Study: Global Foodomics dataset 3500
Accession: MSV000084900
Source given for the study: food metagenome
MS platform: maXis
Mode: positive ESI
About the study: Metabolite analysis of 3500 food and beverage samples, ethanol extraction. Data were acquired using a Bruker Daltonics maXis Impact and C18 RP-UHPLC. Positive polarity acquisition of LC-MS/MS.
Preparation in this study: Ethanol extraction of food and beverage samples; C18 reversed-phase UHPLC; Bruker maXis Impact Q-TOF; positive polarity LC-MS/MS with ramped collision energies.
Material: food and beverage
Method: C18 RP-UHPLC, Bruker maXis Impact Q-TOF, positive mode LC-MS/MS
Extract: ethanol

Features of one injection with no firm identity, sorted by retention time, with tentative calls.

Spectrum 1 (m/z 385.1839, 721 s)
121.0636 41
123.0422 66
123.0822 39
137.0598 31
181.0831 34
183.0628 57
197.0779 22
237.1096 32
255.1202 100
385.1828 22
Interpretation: Not annotated.

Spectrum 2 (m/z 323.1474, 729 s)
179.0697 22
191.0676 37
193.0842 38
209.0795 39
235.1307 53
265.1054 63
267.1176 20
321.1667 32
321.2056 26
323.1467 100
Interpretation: Best ion formula, uncertain: C15H24NaO6+.
Assigned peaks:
179.0697 C8H12NaO3+ loss of C7H12O3
193.0842 C9H14NaO3+ loss of C6H10O3
209.0795 C9H14NaO4+ loss of C6H10O2
235.1307 C12H20NaO3+ loss of C3H4O3
265.1054 C12H18NaO5+ loss of C3H6O
323.1467 C15H24NaO6+ precursor

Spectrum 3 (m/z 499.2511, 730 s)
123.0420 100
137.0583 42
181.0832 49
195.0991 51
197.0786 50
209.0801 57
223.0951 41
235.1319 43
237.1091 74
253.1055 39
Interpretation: Unassigned.

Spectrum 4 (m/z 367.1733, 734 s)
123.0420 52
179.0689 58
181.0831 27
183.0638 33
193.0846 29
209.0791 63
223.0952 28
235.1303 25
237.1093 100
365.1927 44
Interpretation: Best ion formula, uncertain: C17H28NaO7+. This spectrum alone may not be enough to confirm it.
Assigned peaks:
179.0689 C8H12NaO3+ loss of C9H16O4
183.0638 C7H12NaO4+ loss of C10H16O3
193.0846 C9H14NaO3+ loss of C8H14O4
209.0791 C9H14NaO4+ loss of C8H14O3
223.0952 C10H16NaO4+ loss of C7H12O3

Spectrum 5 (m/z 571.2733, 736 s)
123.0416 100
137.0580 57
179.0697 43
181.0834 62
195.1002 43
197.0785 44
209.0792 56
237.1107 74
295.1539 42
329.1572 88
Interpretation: Unassigned.

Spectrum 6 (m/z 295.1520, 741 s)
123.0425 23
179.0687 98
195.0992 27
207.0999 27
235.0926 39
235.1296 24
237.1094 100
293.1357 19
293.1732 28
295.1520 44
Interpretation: Best ion formula, uncertain: C14H24NaO5+. This scan alone may not settle the call.
Assigned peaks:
179.0687 C8H12NaO3+ loss of C6H12O2
195.0992 C9H16NaO3+ loss of C5H8O2
207.0999 C10H16NaO3+ loss of C4H8O2
295.1520 C14H24NaO5+ precursor
Possible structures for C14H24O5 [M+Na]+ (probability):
1,2-bis[(4S)-2,2-dimethyl-1,3-dioxolan-4-yl]but-3-en-2-ol, C=CC(O)(CC1COC(C)(C)O1)C1COC(C)(C)O1 0.12
none of these 0.88

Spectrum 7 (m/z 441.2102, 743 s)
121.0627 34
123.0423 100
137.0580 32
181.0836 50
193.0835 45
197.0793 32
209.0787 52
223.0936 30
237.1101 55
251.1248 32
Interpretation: Ion C20H34NaO9+, likely [M+Na]+ of C20H34O9; structure open. This scan alone may not settle the call.
Assigned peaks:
121.0627 C6H10NaO+
137.0580 C6H10NaO2+
181.0836 C8H14NaO3+
193.0835 C9H14NaO3+
197.0793 C8H14NaO4+
209.0787 C9H14NaO4+
237.1101 C11H18NaO4+

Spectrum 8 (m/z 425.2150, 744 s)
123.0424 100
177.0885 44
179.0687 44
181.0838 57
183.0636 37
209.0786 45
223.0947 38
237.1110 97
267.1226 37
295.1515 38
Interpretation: Ion C20H34NaO8+, likely [M+Na]+ of C20H34O8; structure open. This scan alone may not settle the call.
Assigned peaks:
177.0885 C9H14NaO2+
179.0687 C8H12NaO3+
181.0838 C8H14NaO3+
183.0636 C7H12NaO4+
209.0786 C9H14NaO4+
223.0947 C10H16NaO4+
237.1110 C11H18NaO4+ loss of C9H16O4
267.1226 C12H20NaO5+ loss of C8H14O3

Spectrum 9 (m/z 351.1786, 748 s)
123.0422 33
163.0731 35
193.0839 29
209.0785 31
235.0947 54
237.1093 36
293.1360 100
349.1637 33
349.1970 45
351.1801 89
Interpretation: Ion C17H28NaO6+, likely [M+Na]+ of C17H28O6; structure open.

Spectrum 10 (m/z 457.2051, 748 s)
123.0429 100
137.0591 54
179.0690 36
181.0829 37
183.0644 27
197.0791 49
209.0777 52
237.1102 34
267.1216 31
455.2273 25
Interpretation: Ion C20H34NaO10+, likely [M+Na]+ of C20H34O10; structure open. This scan alone may not settle the call.
Assigned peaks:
179.0690 C8H12NaO3+
183.0644 C7H12NaO4+
197.0791 C8H14NaO4+
237.1102 C11H18NaO4+
267.1216 C12H20NaO5+ loss of C8H14O5

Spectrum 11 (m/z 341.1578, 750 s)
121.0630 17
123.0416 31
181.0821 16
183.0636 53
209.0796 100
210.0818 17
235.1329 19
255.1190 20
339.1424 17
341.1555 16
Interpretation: Best ion formula, uncertain: C15H26NaO7+. Another ion of the same compound would help confirm this.
Assigned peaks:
121.0630 C6H10NaO+
183.0636 C7H12NaO4+ loss of C8H14O3
209.0796 C9H14NaO4+ loss of C6H12O3
341.1555 C15H26NaO7+ precursor

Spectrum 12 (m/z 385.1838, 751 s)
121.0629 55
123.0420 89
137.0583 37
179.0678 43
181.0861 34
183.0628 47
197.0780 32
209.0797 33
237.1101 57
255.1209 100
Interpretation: Best ion formula, uncertain: C17H30NaO8+.
Assigned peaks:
121.0629 C6H10NaO+
137.0583 C6H10NaO2+
179.0678 C8H12NaO3+
181.0861 C10H13O3+
183.0628 C7H12NaO4+
209.0797 C9H14NaO4+ loss of C8H16O4
237.1101 C11H18NaO4+ loss of C6H12O4
255.1209 C11H20NaO5+ loss of C6H10O3

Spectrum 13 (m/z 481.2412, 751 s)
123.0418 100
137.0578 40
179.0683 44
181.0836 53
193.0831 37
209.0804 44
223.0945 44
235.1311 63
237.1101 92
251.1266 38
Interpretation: No confident match or formula.

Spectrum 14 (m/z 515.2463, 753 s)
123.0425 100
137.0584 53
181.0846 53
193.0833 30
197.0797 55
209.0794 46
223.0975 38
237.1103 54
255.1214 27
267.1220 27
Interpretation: Best ion formula, uncertain: C21H35N6O9+. This spectrum alone may not be enough to confirm it.
Assigned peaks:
181.0846 C6H9N6O+
197.0797 C6H9N6O2+
209.0794 C7H9N6O2+
223.0975 C12H15O4+
255.1214 C9H15N6O3+
267.1220 C10H15N6O3+

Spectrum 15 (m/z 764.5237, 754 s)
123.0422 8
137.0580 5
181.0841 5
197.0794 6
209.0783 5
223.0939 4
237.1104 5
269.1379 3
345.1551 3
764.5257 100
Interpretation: The ion is C43H75NO8P+. This scan alone may not settle the call.

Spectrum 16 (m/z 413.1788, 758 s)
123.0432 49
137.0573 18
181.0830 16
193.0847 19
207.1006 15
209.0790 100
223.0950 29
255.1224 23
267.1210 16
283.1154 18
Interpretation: Ion C18H30NaO9+, likely [M+Na]+ of C18H30O9; structure open. This scan alone may not settle the call.
Assigned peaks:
137.0573 C6H10NaO2+
193.0847 C9H14NaO3+
207.1006 C10H16NaO3+
209.0790 C9H14NaO4+
223.0950 C10H16NaO4+ loss of C8H14O5
255.1224 C11H20NaO5+ loss of C7H10O4
267.1210 C12H20NaO5+ loss of C6H10O4

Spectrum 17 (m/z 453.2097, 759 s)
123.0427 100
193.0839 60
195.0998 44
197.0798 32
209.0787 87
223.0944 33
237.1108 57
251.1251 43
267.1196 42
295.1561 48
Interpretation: Ion C21H34NaO9+, likely [M+Na]+ of C21H34O9; structure open.
Assigned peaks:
193.0839 C9H14NaO3+
195.0998 C9H16NaO3+
197.0798 C8H14NaO4+
209.0787 C9H14NaO4+
223.0944 C10H16NaO4+
237.1108 C11H18NaO4+
295.1561 C16H23O5+ loss of C5H11NaO4

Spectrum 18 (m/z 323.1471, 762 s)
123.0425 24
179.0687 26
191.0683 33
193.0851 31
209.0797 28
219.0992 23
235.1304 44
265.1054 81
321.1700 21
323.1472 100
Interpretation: Ion C15H24NaO6+, likely [M+Na]+ of C15H24O6; structure open. This scan alone may not settle the call.
Assigned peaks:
179.0687 C8H12NaO3+ loss of C7H12O3
191.0683 C9H12NaO3+ loss of C6H12O3
193.0851 C9H14NaO3+ loss of C6H10O3
209.0797 C9H14NaO4+ loss of C6H10O2
265.1054 C12H18NaO5+ loss of C3H6O
323.1472 C15H24NaO6+ precursor

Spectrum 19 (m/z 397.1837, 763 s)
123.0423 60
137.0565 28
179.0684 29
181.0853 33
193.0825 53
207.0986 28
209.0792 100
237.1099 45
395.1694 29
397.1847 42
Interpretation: Ion C18H30NaO8+, likely [M+Na]+ of C18H30O8; structure open. This scan alone may not settle the call.
Assigned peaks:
179.0684 C8H12NaO3+
181.0853 C8H14NaO3+
209.0792 C9H14NaO4+ loss of C9H16O4
397.1847 C18H30NaO8+ precursor

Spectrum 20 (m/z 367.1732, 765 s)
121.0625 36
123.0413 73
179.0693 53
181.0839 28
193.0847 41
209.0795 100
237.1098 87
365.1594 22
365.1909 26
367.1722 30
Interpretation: Best ion formula, uncertain: C17H28NaO7+. This spectrum alone may not be enough to confirm it.
Assigned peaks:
121.0625 C6H10NaO+
179.0693 C8H12NaO3+ loss of C9H16O4
181.0839 C8H14NaO3+ loss of C9H14O4
193.0847 C9H14NaO3+ loss of C8H14O4
209.0795 C9H14NaO4+ loss of C8H14O3
367.1722 C17H28NaO7+ precursor

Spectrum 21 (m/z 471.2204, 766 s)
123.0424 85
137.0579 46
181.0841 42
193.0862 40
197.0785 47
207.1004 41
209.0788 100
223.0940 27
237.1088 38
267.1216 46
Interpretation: Unassigned.

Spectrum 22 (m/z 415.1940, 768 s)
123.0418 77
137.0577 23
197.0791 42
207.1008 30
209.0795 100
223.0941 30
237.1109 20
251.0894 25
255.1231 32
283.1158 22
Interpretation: Best ion formula, uncertain: C18H32NaO9+. Another ion of the same compound would help confirm this.
Assigned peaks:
137.0577 C6H10NaO2+
197.0791 C8H14NaO4+
207.1008 C10H16NaO3+
209.0795 C9H14NaO4+
237.1109 C11H18NaO4+ loss of C7H14O5
251.0894 C11H16NaO5+ loss of C7H16O4
255.1231 C13H19O5+ loss of C5H13NaO4
283.1158 C12H20NaO6+ loss of C6H12O3

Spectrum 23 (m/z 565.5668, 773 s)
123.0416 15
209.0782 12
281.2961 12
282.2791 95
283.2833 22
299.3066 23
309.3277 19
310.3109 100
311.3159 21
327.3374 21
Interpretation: Best ion formula, uncertain: C36H73N2O2+.

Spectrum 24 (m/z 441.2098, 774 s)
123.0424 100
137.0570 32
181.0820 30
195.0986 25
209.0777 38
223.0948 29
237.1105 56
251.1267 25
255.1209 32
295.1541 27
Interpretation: Ion C20H34NaO9+, likely [M+Na]+ of C20H34O9; structure open. This scan alone may not settle the call.
Assigned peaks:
137.0570 C6H10NaO2+
223.0948 C10H16NaO4+
237.1105 C11H18NaO4+
251.1267 C12H20NaO4+ loss of C8H14O5
255.1209 C11H20NaO5+ loss of C9H14O4
295.1541 C14H24NaO5+ loss of C6H10O4

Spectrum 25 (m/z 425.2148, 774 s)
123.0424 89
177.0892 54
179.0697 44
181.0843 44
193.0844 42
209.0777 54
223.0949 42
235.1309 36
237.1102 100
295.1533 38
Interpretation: Ion C20H34NaO8+, likely [M+Na]+ of C20H34O8; structure open.
Assigned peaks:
177.0892 C9H14NaO2+
179.0697 C8H12NaO3+
181.0843 C8H14NaO3+
193.0844 C9H14NaO3+
223.0949 C10H16NaO4+
235.1309 C12H20NaO3+ loss of C8H14O5
237.1102 C11H18NaO4+ loss of C9H16O4
295.1533 C14H24NaO5+ loss of C6H10O3

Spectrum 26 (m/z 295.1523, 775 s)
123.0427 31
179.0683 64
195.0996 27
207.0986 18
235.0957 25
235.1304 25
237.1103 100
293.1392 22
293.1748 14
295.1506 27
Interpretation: Best ion formula, uncertain: C14H24NaO5+.
Assigned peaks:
179.0683 C8H12NaO3+ loss of C6H12O2
195.0996 C9H16NaO3+ loss of C5H8O2
235.0957 C11H16NaO4+ loss of C3H8O
237.1103 C11H18NaO4+ loss of C3H6O
295.1506 C14H24NaO5+ precursor
Possible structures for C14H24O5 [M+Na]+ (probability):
1,2-bis[(4S)-2,2-dimethyl-1,3-dioxolan-4-yl]but-3-en-2-ol, C=CC(O)(CC1COC(C)(C)O1)C1COC(C)(C)O1 0.16
none of these 0.84

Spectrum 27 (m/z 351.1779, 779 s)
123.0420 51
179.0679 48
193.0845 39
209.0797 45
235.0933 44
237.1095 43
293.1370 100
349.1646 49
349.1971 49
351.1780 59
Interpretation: Ion C17H28NaO6+, likely [M+Na]+ of C17H28O6; structure open.

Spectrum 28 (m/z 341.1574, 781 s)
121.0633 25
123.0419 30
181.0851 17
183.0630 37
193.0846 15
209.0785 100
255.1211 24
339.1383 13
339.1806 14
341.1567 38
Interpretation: Best ion formula, uncertain: C15H26NaO7+. Another ion of the same compound would help confirm this.
Assigned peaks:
121.0633 C6H10NaO+
181.0851 C8H14NaO3+ loss of C7H12O4
183.0630 C7H12NaO4+ loss of C8H14O3
193.0846 C9H14NaO3+ loss of C6H12O4
209.0785 C9H14NaO4+ loss of C6H12O3
255.1211 C11H20NaO5+ loss of C4H6O2
341.1567 C15H26NaO7+ precursor

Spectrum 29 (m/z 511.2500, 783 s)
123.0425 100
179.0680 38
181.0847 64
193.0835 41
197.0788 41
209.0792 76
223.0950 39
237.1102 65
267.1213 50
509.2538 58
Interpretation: Best ion formula, uncertain: C22H35N6O8+. This spectrum alone may not be enough to confirm it.
Assigned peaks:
181.0847 C6H9N6O+
197.0788 C6H9N6O2+
209.0792 C7H9N6O2+
223.0950 C8H11N6O2+
267.1213 C10H15N6O3+

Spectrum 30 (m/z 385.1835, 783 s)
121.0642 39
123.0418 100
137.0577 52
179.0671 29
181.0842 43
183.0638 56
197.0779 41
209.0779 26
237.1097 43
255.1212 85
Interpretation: Best ion formula, uncertain: C17H30NaO8+.
Assigned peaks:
137.0577 C6H10NaO2+
181.0842 C8H14NaO3+
183.0638 C7H12NaO4+
255.1212 C11H20NaO5+ loss of C6H10O3
